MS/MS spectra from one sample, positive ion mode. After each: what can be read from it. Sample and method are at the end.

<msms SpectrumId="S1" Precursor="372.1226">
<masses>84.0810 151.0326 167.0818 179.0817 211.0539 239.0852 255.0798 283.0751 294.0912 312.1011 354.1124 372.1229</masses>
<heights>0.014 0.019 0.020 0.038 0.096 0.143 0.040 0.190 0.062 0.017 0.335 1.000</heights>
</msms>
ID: Likely formula C15H21N3O6S ([M+H]+, ion C15H22N3O6S+). RT 143 s.
Peaks: 84.0810 C5H10N+; 151.0326 C7H7N2S+; 167.0818 C8H11N2O2+; 179.0817 C9H11N2O2+ loss of C6H11NO4S; 211.0539 C9H11N2O2S+ loss of C6H11NO4; 239.0852 C11H15N2O2S+ loss of C4H7NO4; 255.0798 C11H15N2O3S+ loss of C4H7NO3; 283.0751 C12H15N2O4S+ loss of C3H7NO2; 294.0912 C13H16N3O3S+ loss of C2H6O3; 312.1011 C13H18N3O4S+ loss of C2H4O2; 354.1124 C15H20N3O5S+ loss of H2O; 372.1229 C15H22N3O6S+ precursor

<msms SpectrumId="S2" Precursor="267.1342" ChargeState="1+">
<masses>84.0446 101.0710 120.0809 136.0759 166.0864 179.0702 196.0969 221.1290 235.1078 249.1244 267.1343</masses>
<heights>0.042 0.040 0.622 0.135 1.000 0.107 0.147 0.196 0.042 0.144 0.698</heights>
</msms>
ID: [M+H]+ of C13H18N2O4; probably H-Thr-Phe-OH, CC(O)C(N)C(=O)NC(Cc1ccccc1)C(=O)O or a near isomer. Class: Carboxylic acids and derivatives. RT 143 s.
Peaks: 84.0446 C4H6NO+ loss of C9H13NO3; 101.0710 C4H9N2O+ loss of C9H10O3; 120.0809 C8H10N+ loss of C5H9NO4; 136.0759 C8H10NO+ loss of C5H9NO3; 166.0864 C9H12NO2+ loss of C4H7NO2; 179.0702 C10H11O3+ loss of C3H8N2O; 196.0969 C10H14NO3+ loss of C3H5NO; 221.1290 C12H17N2O2+ loss of CH2O2; 235.1078 C12H15N2O3+ loss of CH4O; 249.1244 C13H17N2O3+ loss of H2O; 267.1343 C13H19N2O4+ precursor
Ranked candidates for C13H18N2O4 [M+H]+: 0.84 H-Thr-Phe-OH, CC(O)C(N)C(=O)NC(Cc1ccccc1)C(=O)O; 0.16 other

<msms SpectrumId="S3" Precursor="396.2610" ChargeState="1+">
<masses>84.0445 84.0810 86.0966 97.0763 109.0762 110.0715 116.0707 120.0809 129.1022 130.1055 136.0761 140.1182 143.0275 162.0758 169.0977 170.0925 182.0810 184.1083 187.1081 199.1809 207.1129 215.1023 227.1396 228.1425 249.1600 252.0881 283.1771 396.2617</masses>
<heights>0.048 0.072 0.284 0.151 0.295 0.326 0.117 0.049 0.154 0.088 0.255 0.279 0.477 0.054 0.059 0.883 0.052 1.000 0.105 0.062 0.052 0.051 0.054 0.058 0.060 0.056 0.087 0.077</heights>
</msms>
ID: Low-mass fragments fit 170.0925 C7H12N3O2+, 169.0977 C8H13N2O2+, 140.1182 C7H14N3+, 136.0761 C8H10NO+, 129.1022 C6H13N2O+, 116.0707 C5H10NO2+, 110.0715 C5H8N3+, 109.0762 C6H9N2+, 97.0763 C5H9N2+, 86.0966 C5H12N+, 84.0810 C5H10N+. Possible markers: 136.0761 (tyrosine immonium), 110.0715 (histidine immonium), 86.0966 (leucine or isoleucine immonium). RT 144 s.

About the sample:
Organism: Pseudo-nitzschia cuspidata
Instrument: Q Exactive
Study design: Cultures of the diatom Pseudo-nitzschia cuspidata treated with jasmonic acid were analysed by LC-MS on a Q Exactive, alongside domoic acid and related standards, blanks and QC runs.
Treatment: jasmonic acid
Method: Q Exactive
Study: 220420 PcuspJA EnvMetabOrbi
